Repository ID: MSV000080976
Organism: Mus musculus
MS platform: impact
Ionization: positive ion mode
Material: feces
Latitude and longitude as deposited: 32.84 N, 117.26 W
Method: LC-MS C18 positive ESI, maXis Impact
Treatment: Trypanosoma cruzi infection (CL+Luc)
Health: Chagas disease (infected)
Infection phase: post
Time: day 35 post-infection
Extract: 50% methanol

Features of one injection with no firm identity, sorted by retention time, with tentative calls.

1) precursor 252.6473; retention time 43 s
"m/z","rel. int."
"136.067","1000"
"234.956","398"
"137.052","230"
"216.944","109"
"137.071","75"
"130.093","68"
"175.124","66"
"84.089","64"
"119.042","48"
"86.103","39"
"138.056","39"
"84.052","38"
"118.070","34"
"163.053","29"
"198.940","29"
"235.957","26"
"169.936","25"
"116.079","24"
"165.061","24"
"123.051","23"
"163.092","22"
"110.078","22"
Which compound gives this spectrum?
Likely inorganic or metal-containing ion. A better scan would help confirm this. (p = 0.73)

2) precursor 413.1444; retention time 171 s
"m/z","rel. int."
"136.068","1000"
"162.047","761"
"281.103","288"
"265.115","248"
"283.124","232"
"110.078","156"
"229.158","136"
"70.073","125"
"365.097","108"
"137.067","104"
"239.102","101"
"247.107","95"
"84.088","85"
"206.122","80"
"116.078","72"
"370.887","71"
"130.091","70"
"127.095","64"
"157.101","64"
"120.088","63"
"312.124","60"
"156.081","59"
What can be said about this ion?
Ion formula probably C15H21N6O8+.

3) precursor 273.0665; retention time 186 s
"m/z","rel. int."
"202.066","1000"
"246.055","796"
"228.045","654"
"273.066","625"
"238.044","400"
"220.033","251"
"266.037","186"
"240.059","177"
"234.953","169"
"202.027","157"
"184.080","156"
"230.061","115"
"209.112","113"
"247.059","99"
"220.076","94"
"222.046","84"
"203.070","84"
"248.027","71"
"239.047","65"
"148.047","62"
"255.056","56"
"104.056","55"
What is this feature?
Likely metal adduct ion. (p = 0.58)

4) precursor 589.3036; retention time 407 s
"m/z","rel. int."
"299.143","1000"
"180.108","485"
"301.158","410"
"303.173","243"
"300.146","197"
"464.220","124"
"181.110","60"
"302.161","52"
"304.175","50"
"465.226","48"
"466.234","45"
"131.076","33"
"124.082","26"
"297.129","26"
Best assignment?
Tentatively C=CC1=C(C)C(Cc2[nH]c(Cc3[nH]c(C=C4NC(=O)C(C)=C4CC)c(C)c3CCC(=O)O)c(CCC(=O)O)c2C)NC1=O or a related isomer (C33H40N4O6, [M+H]+). Likely class: Tetrapyrroles and derivatives. (p = 0.51).
Peak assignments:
  464.220 C26H30N3O5+
  465.226 C28H33O6+
  466.234 C26H32N3O5+

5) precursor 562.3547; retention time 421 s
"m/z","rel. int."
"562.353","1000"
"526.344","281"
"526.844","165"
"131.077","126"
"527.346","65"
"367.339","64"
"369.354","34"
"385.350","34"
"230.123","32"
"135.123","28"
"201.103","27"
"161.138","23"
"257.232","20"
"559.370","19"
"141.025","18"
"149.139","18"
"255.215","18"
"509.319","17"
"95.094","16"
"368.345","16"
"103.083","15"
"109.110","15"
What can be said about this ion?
By mass alone: 149.139 C5H17N4O+. Formula: undetermined. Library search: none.

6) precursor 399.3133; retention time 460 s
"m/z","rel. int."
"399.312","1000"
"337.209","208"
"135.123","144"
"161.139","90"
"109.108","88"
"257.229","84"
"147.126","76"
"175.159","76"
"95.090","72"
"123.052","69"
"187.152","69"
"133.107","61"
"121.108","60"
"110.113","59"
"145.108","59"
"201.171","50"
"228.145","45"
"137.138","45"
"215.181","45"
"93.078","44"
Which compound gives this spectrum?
By mass alone: 147.126 C5H15N4O+, 145.108 C5H13N4O+. Formula: undetermined. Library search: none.
